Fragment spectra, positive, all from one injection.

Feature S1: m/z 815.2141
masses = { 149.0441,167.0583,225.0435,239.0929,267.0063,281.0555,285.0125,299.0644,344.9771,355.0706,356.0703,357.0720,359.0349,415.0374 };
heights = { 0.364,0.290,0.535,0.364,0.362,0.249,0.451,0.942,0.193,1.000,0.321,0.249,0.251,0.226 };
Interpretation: Likely siloxane background ion. Estimated probability 0.95. It comes off at 565 s.

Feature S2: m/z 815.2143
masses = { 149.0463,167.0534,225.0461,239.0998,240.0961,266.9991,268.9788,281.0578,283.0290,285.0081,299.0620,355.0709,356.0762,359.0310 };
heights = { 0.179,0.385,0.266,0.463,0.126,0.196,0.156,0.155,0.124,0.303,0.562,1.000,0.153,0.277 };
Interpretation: Likely siloxane background ion. Estimated probability 0.95. It comes off at 566 s.

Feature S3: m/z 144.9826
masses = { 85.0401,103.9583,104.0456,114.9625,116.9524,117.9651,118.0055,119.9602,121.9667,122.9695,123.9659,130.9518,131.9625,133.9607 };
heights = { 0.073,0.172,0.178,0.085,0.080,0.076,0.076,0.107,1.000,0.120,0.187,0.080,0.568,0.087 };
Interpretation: Likely inorganic or metal-containing ion. Estimated probability 0.80. It comes off at 566 s.

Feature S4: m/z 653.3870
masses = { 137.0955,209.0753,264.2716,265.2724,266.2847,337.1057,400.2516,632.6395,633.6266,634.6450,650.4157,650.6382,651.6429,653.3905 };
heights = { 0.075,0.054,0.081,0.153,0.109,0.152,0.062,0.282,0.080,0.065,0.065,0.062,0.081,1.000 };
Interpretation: Tentative composition C35H57O11+. A better scan would help confirm this. It comes off at 568 s.

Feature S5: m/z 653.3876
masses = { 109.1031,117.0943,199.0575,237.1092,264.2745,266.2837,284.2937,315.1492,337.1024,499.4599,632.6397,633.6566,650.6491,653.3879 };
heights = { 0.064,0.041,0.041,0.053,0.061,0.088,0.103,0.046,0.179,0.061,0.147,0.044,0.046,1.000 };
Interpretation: Tentative composition C35H57O11+. A better scan would help confirm this. It comes off at 569 s.

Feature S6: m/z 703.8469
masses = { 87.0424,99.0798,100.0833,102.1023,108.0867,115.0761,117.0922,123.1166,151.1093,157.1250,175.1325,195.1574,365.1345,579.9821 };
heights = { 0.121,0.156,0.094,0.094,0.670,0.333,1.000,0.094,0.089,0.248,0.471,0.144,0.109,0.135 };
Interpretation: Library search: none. No confident formula. Low-mass fragments fit 102.1023 C4H12N3+. It comes off at 569 s.

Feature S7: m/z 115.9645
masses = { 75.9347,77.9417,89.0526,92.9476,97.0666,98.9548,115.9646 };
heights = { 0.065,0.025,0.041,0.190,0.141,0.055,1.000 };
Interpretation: Likely inorganic or metal-containing ion. A better scan would help confirm this. Estimated probability 0.73. It comes off at 570 s.

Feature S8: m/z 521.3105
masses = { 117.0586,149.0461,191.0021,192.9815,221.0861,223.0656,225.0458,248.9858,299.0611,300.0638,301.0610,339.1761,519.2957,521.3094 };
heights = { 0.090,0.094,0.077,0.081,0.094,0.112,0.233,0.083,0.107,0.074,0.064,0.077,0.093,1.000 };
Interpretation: Likely siloxane background ion. A better scan would help confirm this. Estimated probability 0.93. It comes off at 571 s.

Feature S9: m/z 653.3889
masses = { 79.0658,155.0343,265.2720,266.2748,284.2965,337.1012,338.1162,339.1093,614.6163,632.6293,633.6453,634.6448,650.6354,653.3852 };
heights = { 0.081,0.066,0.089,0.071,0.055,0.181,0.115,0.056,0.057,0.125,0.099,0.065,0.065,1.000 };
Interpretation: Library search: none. No confident formula. It comes off at 571 s.

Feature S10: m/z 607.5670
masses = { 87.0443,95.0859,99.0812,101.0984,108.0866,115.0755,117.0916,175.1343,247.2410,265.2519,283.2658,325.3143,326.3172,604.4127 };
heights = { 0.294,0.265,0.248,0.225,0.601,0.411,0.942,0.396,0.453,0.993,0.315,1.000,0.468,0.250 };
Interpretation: Tentative composition C39H75O4+. Estimated probability 0.56. It comes off at 571 s.
Annotated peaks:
- m/z 87.0443 C4H7O2+
- m/z 95.0859 C7H11+
- m/z 99.0812 C6H11O+
- m/z 115.0755 C6H11O2+
- m/z 117.0916 C6H13O2+
- m/z 175.1343 C9H19O3+
- m/z 247.2410 C18H31+
- m/z 265.2519 C18H33O+
- m/z 283.2658 C18H35O2+
- m/z 325.3143 C21H41O2+

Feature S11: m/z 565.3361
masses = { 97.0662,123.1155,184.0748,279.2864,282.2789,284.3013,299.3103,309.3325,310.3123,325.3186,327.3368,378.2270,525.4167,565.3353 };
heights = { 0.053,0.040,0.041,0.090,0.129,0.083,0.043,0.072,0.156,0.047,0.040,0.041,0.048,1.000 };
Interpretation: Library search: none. No confident formula. Low-mass fragments fit 97.0662 C6H9O+. It comes off at 572 s.

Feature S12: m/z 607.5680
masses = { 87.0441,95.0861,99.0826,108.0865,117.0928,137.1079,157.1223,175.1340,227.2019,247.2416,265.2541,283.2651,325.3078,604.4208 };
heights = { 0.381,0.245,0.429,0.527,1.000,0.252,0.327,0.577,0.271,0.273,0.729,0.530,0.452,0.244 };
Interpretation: Tentative composition C39H75O4+. Estimated probability 0.56. It comes off at 574 s.
Annotated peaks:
- m/z 87.0441 C4H7O2+
- m/z 95.0861 C7H11+
- m/z 117.0928 C6H13O2+
- m/z 157.1223 C9H17O2+
- m/z 175.1340 C9H19O3+
- m/z 227.2019 C14H27O2+
- m/z 247.2416 C18H31+
- m/z 265.2541 C18H33O+
- m/z 283.2651 C18H35O2+

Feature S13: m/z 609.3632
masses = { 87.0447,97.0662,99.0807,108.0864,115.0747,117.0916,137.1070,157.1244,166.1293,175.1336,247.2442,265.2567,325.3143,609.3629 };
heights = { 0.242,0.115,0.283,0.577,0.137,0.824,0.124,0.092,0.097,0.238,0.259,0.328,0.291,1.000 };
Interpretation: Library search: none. No confident formula. Low-mass fragments fit 157.1244 C9H17O2+, 97.0662 C6H9O+, 87.0447 C4H7O2+. It comes off at 578 s.

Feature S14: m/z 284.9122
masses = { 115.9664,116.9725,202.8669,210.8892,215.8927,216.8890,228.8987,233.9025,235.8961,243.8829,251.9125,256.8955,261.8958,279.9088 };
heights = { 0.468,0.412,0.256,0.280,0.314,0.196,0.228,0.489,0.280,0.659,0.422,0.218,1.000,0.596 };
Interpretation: Likely inorganic or metal-containing ion. A better scan would help confirm this. Estimated probability 0.78. It comes off at 579 s.

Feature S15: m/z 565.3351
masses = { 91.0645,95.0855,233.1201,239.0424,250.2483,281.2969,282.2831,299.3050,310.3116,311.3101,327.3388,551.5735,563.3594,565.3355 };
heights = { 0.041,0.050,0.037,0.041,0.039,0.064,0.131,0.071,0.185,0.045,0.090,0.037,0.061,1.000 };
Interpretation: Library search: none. No confident formula. It comes off at 581 s.

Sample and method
Organism or sample type: Homo sapiens
Mass spectrometer: maXis
Recent antibiotic use: <1 week
Material: stool
Extract: ethanol extraction
Study: CMI - UVA Fecal Metabolomics 10.11.2018
Keywords: CMI, GNPS, Fecal, Metabolomics
